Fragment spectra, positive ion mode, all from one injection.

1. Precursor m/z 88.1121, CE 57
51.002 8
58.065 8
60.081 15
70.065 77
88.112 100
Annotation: C5H14N+; most likely C5H13N as [M+H]+. No structure assigned. The spectrum may be mixed. RT 328 s.

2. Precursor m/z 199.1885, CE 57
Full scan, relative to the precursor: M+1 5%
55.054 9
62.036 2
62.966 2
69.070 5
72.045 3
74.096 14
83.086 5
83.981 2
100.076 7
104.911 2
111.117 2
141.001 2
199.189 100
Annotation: [M+H]+ of C12H23NO, probably Azacyclotridecan-2-one, O=C1CCCCCCCCCCCN1. The selected precursor is its M+1 isotope peak. RT 329 s.

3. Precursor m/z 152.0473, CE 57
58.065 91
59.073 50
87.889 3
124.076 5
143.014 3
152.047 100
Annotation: [M+K]+ of C6H11NO; best candidate, uncertain: Caprolactam, OC1=NCCCCC1. This ion alone may not settle the call. RT 325 s.
Peak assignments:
  58.065: C3H8N+ loss of C3H3KO
  152.047: C6H11KNO+ precursor

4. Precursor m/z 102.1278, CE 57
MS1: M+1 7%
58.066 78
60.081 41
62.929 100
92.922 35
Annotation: C6H16N+; most likely C6H15N as [M+H]+. No structure assigned. Much of the strong signal is not assigned to this ion. RT 328 s.

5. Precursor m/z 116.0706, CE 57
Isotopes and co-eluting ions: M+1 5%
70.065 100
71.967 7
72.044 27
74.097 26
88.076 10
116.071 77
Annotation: C5H10NO2+; most likely C5H9NO2 as [M+H]+. No structure assigned. Class: Carboxylic acids and derivatives. RT 329 s.
Chance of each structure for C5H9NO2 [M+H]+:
  0.41 Proline, O=C(O)C1CCCN1
  0.59 other
Peak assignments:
  70.065: C4H8N+ loss of CH2O2
  72.044: C3H6NO+ loss of C2H4O
  88.076: C4H10NO+ loss of CO
  116.071: C5H10NO2+ precursor

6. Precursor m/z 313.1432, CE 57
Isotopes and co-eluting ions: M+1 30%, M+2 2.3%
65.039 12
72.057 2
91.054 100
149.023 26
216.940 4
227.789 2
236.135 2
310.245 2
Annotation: Likely Benzyl butyl phthalate, CCCCOC(=O)c1ccccc1C(=O)OCc1ccccc1 or a close isomer (C19H20O4, [M+H]+). Class: Benzene and substituted derivatives. RT 327 s.
Chance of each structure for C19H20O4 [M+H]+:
  0.84 Benzyl butyl phthalate, CCCCOC(=O)c1ccccc1C(=O)OCc1ccccc1
  0.16 other
Peak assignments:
  65.039: C5H5+
  91.054: C7H7+
  149.023: C8H5O3+

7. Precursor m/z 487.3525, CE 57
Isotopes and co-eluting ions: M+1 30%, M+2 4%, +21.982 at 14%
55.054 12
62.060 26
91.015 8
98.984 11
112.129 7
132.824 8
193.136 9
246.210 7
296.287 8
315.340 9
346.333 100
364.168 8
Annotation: Precursor loses C2H8NO4P to 346.333. Small ions: 62.060 C2H8NO+, 55.054 C4H7+. Formula: undetermined. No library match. RT 326 s.

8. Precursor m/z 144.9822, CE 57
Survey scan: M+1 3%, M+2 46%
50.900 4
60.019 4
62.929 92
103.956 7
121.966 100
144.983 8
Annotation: Likely inorganic or metal-containing ion. RT 325 s.

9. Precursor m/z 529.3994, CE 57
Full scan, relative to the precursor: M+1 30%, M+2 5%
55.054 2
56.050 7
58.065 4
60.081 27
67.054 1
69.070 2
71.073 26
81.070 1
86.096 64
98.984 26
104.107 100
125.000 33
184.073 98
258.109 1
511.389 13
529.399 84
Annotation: Precursor loses H2O to 511.389. Small ions: 104.107 C5H14NO+, 86.096 C5H12N+, 60.081 C3H10N+, 56.050 C3H6N+. Commonly read as 104.107 (choline), though other structures fit. Formula: undetermined. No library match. RT 327 s.

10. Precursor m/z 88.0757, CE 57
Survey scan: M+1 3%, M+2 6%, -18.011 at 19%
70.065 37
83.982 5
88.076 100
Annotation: C4H10NO+; most likely C4H9NO as [M+H]+. No structure assigned. RT 328 s.
Peak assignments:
  70.065: C4H8N+ loss of H2O
  88.076: C4H10NO+ precursor

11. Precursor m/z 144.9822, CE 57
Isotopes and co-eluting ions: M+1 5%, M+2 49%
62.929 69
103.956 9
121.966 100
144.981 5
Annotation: Likely inorganic or metal-containing ion. RT 330 s.

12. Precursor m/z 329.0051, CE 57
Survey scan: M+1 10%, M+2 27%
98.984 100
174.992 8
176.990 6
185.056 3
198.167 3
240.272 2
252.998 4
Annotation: Ion formula probably C9H19Cl3O4P+. The selected precursor is its M+2 isotope peak. RT 325 s.

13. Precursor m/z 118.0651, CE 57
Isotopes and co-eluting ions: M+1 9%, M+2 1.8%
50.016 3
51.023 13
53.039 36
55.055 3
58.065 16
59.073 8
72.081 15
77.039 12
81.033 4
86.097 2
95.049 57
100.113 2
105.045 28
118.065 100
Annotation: The ion is C8H8N+. RT 327 s.

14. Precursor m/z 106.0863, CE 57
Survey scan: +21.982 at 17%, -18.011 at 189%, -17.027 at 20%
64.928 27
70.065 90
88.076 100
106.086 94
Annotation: [M+H]+ of C4H11NO2, probably Diethanolamine, OCCNCCO. Class: Organonitrogen compounds. RT 325 s.
Chance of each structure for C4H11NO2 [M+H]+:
  0.87 Diethanolamine, OCCNCCO
  0.13 other
Peak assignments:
  70.065: C4H8N+ loss of 2 H2O
  88.076: C4H10NO+ loss of H2O
  106.086: C4H12NO2+ precursor

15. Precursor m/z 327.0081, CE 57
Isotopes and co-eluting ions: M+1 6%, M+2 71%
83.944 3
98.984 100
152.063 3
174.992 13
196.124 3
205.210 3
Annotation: Tentatively Tris(1-chloro-2-propyl)phosphate, CC(CCl)OP(=O)(OC(C)CCl)OC(C)CCl or a related isomer (C9H18Cl3O4P, [M+H]+). Class: Organic phosphoric acids and derivatives. RT 329 s.
Chance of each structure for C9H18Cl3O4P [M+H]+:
  0.28 Tris(1-chloro-2-propyl)phosphate, CC(CCl)OP(=O)(OC(C)CCl)OC(C)CCl
  0.10 Tris(2-chloropropyl) phosphate, CC(Cl)COP(=O)(OCC(C)Cl)OCC(C)Cl
  0.62 other

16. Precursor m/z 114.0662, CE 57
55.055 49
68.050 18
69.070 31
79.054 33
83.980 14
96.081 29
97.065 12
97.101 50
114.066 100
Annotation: Ion formula probably C4H8N3O+. The spectrum may be mixed. RT 325 s.

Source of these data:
Acquired on: Thermo Q Exactive HF hybrid Orbitrap
Run type: blank
Project: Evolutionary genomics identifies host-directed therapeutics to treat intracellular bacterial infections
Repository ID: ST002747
